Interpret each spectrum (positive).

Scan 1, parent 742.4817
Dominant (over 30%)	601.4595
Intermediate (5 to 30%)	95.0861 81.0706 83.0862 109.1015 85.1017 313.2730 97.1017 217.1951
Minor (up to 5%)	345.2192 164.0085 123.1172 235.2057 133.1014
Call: Fragments with one fitting formula: 109.1015 C8H13+, 97.1017 C7H13+, 95.0861 C7H11+, 85.1017 C6H13+, 83.0862 C6H11+, 81.0706 C6H9+. Formula: undetermined. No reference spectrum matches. tR 508 s.

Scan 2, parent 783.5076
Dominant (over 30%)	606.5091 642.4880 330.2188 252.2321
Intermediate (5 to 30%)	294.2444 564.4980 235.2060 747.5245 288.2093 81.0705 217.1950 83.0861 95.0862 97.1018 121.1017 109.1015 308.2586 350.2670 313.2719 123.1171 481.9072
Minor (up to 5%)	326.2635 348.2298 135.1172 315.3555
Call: Losses from the precursor: C2H8NO4P to 642.4880. Fragments with one fitting formula: 123.1171 C9H15+, 121.1017 C9H13+, 109.1015 C8H13+, 97.1018 C7H13+, 95.0862 C7H11+, 83.0861 C6H11+, 81.0705 C6H9+. Formula: undetermined. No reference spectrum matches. tR 508 s.

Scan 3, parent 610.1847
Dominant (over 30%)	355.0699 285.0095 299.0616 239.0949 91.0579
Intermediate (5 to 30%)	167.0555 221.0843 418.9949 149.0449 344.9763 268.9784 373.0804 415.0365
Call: Reads as siloxane background ion. Confidence 0.95. tR 508 s.

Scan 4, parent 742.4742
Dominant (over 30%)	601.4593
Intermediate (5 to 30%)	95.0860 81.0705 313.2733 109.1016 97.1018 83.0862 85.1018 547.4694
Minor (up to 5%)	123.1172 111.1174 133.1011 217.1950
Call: Losses from the precursor: C2H8NO4P to 601.4593. Fragments with one fitting formula: 109.1016 C8H13+, 97.1018 C7H13+, 95.0860 C7H11+, 85.1018 C6H13+, 83.0862 C6H11+, 81.0705 C6H9+. Formula: undetermined. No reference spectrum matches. tR 508 s.

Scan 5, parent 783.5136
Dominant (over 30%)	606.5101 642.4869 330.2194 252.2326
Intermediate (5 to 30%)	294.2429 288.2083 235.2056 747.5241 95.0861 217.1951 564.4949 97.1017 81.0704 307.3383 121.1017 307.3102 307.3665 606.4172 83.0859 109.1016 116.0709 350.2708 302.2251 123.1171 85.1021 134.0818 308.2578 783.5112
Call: Fragments with one fitting formula: 134.0818 C5H12NO3+, 123.1171 C9H15+, 121.1017 C9H13+, 116.0709 C5H10NO2+, 109.1016 C8H13+, 97.1017 C7H13+, 95.0861 C7H11+, 85.1021 C6H13+, 83.0859 C6H11+, 81.0704 C6H9+. Formula: undetermined. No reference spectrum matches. tR 509 s.

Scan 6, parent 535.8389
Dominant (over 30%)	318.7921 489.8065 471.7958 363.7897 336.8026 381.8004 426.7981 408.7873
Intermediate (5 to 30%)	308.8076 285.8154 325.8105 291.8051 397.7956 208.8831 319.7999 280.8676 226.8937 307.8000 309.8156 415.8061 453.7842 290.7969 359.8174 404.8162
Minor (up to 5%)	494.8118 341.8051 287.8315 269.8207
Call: Reads as inorganic or metal-containing ion. Confidence 0.80. tR 510 s.

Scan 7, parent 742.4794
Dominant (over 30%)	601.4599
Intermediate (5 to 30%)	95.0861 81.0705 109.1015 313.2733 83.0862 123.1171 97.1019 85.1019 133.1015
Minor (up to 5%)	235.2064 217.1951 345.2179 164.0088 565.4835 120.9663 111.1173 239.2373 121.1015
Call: Probably PE 33:1, C38H74NO8P, as [M+K]+. Another ion of the same compound would help confirm this. Confidence 0.78. tR 510 s.
Annotated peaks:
- 81.0705 C6H9+
- 83.0862 C6H11+
- 85.1019 C6H13+
- 95.0861 C7H11+
- 97.1019 C7H13+
- 109.1015 C8H13+
- 111.1173 C8H15+
- 121.1015 C9H13+
- 123.1171 C9H15+
- 133.1015 C10H13+
- 217.1951 C16H25+
- 235.2064 C16H27O+
- 239.2373 C16H31O+
- 565.4835 C35H65O5+

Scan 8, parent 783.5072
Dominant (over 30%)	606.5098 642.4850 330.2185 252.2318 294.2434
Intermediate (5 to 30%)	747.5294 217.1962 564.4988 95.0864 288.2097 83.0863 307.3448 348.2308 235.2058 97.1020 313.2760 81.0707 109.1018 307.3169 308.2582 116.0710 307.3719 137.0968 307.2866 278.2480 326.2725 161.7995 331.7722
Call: Fragments with one fitting formula: 137.0968 C9H13O+, 116.0710 C5H10NO2+, 109.1018 C8H13+, 97.1020 C7H13+, 95.0864 C7H11+, 83.0863 C6H11+, 81.0707 C6H9+. Formula: undetermined. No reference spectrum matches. tR 510 s.

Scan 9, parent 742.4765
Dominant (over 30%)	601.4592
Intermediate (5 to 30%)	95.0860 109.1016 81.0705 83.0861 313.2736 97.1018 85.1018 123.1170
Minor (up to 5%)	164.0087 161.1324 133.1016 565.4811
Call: Losses from the precursor: C2H8NO4P to 601.4592. Fragments with one fitting formula: 123.1170 C9H15+, 109.1016 C8H13+, 97.1018 C7H13+, 95.0860 C7H11+, 85.1018 C6H13+, 83.0861 C6H11+, 81.0705 C6H9+. Formula: undetermined. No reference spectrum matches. tR 511 s.

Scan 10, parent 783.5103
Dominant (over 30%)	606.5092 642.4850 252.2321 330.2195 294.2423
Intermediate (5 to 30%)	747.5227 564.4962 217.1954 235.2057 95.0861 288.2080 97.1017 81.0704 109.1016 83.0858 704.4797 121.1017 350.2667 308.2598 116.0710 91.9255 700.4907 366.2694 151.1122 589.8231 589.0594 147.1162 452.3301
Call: Fragments with one fitting formula: 121.1017 C9H13+, 116.0710 C5H10NO2+, 109.1016 C8H13+, 97.1017 C7H13+, 95.0861 C7H11+, 83.0858 C6H11+, 81.0704 C6H9+. Formula: undetermined. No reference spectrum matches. tR 511 s.

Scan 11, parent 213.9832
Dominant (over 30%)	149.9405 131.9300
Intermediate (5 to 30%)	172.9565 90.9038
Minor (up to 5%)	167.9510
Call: Reads as inorganic or metal-containing ion. Confidence 0.80. tR 512 s.

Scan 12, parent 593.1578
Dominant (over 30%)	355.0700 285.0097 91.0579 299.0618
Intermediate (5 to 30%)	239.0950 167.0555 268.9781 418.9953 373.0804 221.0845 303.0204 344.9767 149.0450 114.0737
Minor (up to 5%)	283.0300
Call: Reads as siloxane background ion. Confidence 0.95. tR 512 s.

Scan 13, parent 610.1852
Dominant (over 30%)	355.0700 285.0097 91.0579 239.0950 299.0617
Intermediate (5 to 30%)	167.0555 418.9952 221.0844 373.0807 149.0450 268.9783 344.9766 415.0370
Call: Reads as siloxane background ion. Confidence 0.95. tR 513 s.

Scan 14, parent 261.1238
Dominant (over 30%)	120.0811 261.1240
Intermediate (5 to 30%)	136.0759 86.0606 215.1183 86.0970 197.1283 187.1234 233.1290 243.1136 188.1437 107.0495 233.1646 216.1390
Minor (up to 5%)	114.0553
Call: Likely cyclo(-L-Phe-D-6-Hyp), O=C1C(Cc2ccccc2)N=C(O)C2(O)CCCN12 or a close isomer (C14H16N2O3, [M+H]+). Likely class: Carboxylic acids and derivatives. Confidence 0.71. tR 514 s.
Annotated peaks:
- 86.0606 C4H8NO+
- 86.0970 C5H12N+
- 107.0495 C7H7O+
- 114.0553 C5H8NO2+
- 120.0811 C8H10N+
- 136.0759 C8H10NO+
- 187.1234 C12H15N2+
- 215.1183 C13H15N2O+
- 233.1290 C13H17N2O2+
- 243.1136 C14H15N2O2+
- 261.1240 precursor
Structure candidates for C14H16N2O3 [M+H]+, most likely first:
- cyclo(Phe-4-Hyp), O=C1C(Cc2ccccc2)N=C(O)C2CC(O)CN12 (0.30)
- cyclo(-L-Phe-D-6-Hyp), O=C1C(Cc2ccccc2)N=C(O)C2(O)CCCN12 (0.22)
- O=C1NC(Cc2ccccc2)C(=O)N2CCC(O)C12 (0.08)
- 3S-hydroxylcyclo(S-Pro-S-Phe), O=C1NC(Cc2ccccc2)C(=O)N2C(O)CCC12 (0.06)
- something else (0.34)

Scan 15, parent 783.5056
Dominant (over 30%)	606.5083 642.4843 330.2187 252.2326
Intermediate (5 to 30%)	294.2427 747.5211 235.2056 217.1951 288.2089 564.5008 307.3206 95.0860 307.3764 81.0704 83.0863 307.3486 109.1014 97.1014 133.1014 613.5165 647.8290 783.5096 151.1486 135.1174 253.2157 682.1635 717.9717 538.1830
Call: Fragments with one fitting formula: 151.1486 C11H19+, 135.1174 C10H15+, 133.1014 C10H13+, 109.1014 C8H13+, 97.1014 C7H13+, 95.0860 C7H11+, 83.0863 C6H11+, 81.0704 C6H9+. Formula: undetermined. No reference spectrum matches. tR 515 s.

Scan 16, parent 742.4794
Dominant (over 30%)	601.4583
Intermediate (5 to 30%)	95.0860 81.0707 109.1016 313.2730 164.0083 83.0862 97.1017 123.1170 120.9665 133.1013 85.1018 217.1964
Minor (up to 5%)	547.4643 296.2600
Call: Best ion formula, uncertain: C38H74KNO8P+. Another ion of the same compound would help confirm this. tR 517 s.

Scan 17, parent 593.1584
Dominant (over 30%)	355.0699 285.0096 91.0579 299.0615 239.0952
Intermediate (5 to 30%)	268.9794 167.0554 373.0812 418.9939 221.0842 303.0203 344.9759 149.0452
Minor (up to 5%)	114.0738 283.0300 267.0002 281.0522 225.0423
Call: Reads as siloxane background ion. Confidence 0.95. tR 518 s.

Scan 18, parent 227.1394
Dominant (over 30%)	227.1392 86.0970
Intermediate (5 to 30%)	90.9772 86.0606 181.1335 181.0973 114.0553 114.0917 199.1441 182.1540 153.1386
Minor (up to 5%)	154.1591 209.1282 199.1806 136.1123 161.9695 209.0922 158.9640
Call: C11H19N2O3+; most likely C11H18N2O3 as [M+H]+. No structure assigned. Confidence 0.83. tR 518 s.
Annotated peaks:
- 86.0606 C4H8NO+
- 86.0970 C5H12N+
- 114.0553 C5H8NO2+
- 114.0917 C6H12NO+
- 136.1123 C9H14N+
- 153.1386 C9H17N2+
- 181.0973 C9H13N2O2+
- 181.1335 C10H17N2O+
- 199.1441 C10H19N2O2+
- 227.1392 precursor
Structure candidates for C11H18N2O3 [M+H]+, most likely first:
- cyclo(L-Leu-L-4-Hyp), CC(C)CC1NC(=O)C2CC(O)CN2C1=O (0.15)
- CC(C)CC1NC(=O)C2C(O)CCN2C1=O (0.11)
- CCC(C)C1NC(=O)C2CC(O)CN2C1=O (0.06)
- CCC(C)C1NC(=O)C2C(O)CCN2C1=O (0.04)
- CC(C)CC1N=C(O)C2CCC(O)N2C1=O (0.03)
- something else (0.61)

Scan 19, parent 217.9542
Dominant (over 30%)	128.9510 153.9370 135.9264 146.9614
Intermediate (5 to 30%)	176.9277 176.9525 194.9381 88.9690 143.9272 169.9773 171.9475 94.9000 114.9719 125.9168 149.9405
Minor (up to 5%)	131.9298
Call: Reads as inorganic or metal-containing ion. Confidence 0.80. tR 518 s.

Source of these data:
MS platform: Q Exactive
Run type: blank
Study: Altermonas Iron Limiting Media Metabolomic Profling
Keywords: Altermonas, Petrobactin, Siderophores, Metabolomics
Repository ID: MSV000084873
